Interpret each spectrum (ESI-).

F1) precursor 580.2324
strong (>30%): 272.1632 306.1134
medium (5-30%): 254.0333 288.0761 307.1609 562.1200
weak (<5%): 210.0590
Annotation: Tentative formulas, best first: C27H38N3O9S- (75% of fragment height). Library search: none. RT = 60.3 min Collision energy 35.

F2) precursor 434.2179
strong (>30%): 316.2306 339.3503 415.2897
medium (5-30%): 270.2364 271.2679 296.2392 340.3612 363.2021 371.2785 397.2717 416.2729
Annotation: Ion formula probably C23H32NO7-. RT = 60.3 min Collision energy 35.

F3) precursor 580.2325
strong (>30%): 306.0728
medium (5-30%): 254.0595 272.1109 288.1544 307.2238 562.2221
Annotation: Tentative formulas, best first: C27H38N3O9S- (75% of fragment height). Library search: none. RT = 60.3 min Collision energy 35.

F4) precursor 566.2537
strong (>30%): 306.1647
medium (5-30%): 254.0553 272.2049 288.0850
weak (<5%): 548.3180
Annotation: Tentative formulas, best first: C27H40N3O8S- (82% of fragment height). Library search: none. RT = 60.4 min Collision energy 35.

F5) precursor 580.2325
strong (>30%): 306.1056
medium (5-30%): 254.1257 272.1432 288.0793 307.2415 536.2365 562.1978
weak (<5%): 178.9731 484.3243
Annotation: Tentative formulas, best first: C27H38N3O9S- (72% of fragment height). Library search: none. RT = 60.4 min Collision energy 35.

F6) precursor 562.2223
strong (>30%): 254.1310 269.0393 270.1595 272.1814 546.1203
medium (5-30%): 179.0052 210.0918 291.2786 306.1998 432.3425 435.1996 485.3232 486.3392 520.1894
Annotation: Tentative formulas, best first: C27H36N3O8S- (64% of fragment height). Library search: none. RT = 60.5 min Collision energy 35.

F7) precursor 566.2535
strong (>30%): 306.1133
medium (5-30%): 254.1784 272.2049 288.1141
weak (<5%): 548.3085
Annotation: Tentative formulas, best first: C27H40N3O8S- (87% of fragment height). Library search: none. RT = 60.5 min Collision energy 35.

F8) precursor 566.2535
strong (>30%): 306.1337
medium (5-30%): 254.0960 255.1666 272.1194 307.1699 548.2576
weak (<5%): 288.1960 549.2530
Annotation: Tentative formulas, best first: C27H40N3O8S- (86% of fragment height). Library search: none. RT = 60.5 min Collision energy 35.

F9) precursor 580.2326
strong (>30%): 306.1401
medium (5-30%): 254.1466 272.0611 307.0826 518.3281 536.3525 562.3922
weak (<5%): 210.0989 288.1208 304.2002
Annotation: Tentative formulas, best first: C27H38N3O9S- (57% of fragment height). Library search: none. RT = 60.5 min Collision energy 35.

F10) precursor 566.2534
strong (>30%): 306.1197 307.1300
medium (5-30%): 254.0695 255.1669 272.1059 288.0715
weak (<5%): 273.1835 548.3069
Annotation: Tentative formulas, best first: C27H40N3O8S- (80% of fragment height). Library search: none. RT = 60.5 min Collision energy 35.

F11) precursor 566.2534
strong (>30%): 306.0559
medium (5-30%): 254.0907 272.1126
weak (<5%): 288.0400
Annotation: Tentative formulas, best first: C27H40N3O8S- (88% of fragment height). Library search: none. RT = 60.5 min Collision energy 35.

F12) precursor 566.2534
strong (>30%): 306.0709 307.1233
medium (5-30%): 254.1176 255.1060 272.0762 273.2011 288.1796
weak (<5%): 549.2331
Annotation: Tentative formulas, best first: C27H40N3O8S- (82% of fragment height). Top candidate: [M-H]- of C27H41N3O8S. If C27H40N3O8S-: main product ions: 306.0709 C17H12N3OS-, 288.1796 C18H26NS-, 273.2011 C14H29N2OS-, 272.0762 C15H14NO2S-, 255.1060 C13H19O3S-. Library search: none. RT = 60.6 min Collision energy 35.

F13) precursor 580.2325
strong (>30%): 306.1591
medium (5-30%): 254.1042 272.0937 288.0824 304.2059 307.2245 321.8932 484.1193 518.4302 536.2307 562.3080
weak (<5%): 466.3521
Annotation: Tentative formulas, best first: C27H38N3O9S- (62% of fragment height). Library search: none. RT = 60.6 min Collision energy 35.

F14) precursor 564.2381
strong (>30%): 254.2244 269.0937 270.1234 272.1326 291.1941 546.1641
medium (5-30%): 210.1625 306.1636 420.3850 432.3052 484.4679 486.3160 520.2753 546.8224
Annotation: Tentative formulas, best first: C27H38N3O8S- (61% of fragment height). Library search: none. RT = 60.6 min Collision energy 35.

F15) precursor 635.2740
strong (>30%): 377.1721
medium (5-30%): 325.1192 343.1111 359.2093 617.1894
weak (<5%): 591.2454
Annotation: Tentative formulas, best first: C31H44N2O10P- (76% of fragment height). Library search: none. RT = 60.6 min Collision energy 35.

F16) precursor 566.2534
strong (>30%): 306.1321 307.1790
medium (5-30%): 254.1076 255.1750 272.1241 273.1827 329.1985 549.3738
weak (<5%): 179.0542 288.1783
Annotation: Tentative formulas, best first: C27H40N3O8S- (80% of fragment height). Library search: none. RT = 60.6 min Collision energy 35.

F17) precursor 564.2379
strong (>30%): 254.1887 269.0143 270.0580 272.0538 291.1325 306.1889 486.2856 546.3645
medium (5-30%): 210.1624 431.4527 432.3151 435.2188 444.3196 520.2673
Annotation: Tentative formulas, best first: C27H38N3O8S- (65% of fragment height). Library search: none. RT = 60.6 min Collision energy 35.

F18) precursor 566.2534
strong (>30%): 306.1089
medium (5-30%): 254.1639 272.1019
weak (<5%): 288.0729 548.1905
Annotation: Tentative formulas, best first: C27H40N3O8S- (80% of fragment height). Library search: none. RT = 60.6 min Collision energy 35.

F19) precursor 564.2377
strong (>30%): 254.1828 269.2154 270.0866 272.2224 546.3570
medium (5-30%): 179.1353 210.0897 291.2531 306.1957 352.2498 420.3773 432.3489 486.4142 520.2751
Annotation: Tentative formulas, best first: C27H38N3O8S- (65% of fragment height). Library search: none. RT = 60.6 min Collision energy 35.

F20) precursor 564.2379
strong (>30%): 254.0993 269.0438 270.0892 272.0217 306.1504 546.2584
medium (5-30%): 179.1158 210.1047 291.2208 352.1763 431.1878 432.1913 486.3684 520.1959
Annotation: Tentative formulas, best first: C27H38N3O8S- (74% of fragment height). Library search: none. RT = 60.7 min Collision energy 35.

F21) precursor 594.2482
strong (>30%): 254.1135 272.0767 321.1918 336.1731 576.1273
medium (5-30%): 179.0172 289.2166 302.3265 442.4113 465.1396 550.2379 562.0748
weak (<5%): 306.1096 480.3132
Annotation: Tentative formulas, best first: C28H40N3O9S- (68% of fragment height). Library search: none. RT = 61.2 min Collision energy 35.

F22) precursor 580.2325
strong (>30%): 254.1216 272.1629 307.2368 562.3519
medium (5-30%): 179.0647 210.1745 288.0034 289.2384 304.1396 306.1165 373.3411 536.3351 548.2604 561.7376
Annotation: Tentative formulas, best first: C27H38N3O9S- (67% of fragment height). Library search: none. RT = 61.3 min Collision energy 35.

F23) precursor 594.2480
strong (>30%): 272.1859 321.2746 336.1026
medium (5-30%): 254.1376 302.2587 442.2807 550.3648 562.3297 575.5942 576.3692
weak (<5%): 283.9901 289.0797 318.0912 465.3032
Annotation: Tentative formulas, best first: C28H40N3O9S- (72% of fragment height). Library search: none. RT = 61.3 min Collision energy 35.

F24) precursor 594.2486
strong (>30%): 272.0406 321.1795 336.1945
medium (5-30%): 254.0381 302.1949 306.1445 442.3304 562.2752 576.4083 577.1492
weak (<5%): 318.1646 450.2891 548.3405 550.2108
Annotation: Tentative formulas, best first: C28H40N3O9S- (72% of fragment height). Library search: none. RT = 61.4 min Collision energy 35.

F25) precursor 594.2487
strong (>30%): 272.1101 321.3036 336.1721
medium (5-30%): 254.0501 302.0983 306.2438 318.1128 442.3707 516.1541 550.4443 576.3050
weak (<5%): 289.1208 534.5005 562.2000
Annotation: Tentative formulas, best first: C28H40N3O9S- (61% of fragment height). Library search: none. RT = 61.4 min Collision energy 35.

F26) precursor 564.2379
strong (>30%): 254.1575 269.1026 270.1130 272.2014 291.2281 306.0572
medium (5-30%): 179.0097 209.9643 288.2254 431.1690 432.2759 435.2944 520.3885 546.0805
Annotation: Tentative formulas, best first: C27H38N3O8S- (72% of fragment height). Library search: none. RT = 61.4 min Collision energy 35.

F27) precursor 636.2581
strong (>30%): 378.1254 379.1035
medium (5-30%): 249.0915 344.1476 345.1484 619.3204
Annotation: Tentative formulas, best first: C31H43NO11P- (80% of fragment height). Top candidate: [M-H]- of C31H44NO11P. If C31H43NO11P-: fragments: 344.1476 C12H27NO8P-, 249.0915 C17H13O2-. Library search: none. RT = 61.7 min Collision energy 35.

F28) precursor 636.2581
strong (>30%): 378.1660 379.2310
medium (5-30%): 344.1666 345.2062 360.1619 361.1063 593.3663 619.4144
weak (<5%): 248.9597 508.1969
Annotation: Tentative formulas, best first: C31H43NO11P- (80% of fragment height). Top candidate: [M-H]- of C31H44NO11P. If C31H43NO11P-: main product ions: 361.1063 C15H22O8P-, 360.1619 C23H22NO3-, 344.1666 C23H22NO2-. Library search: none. RT = 61.8 min Collision energy 35.

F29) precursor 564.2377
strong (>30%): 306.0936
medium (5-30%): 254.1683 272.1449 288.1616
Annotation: Tentative formulas, best first: C27H38N3O8S- (95% of fragment height). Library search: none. RT = 61.8 min Collision energy 35.

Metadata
Listed for the study as a whole: Petroselinum crispum, blank sample
Instrument: LTQ-FT (Thermo Fisher Scientific)
Run details: organism: Petroselinum crispum; tissue: root; treatment: cultivation shelf grown; cultivar: Paramount
Study: LC-MS analysis of parsley
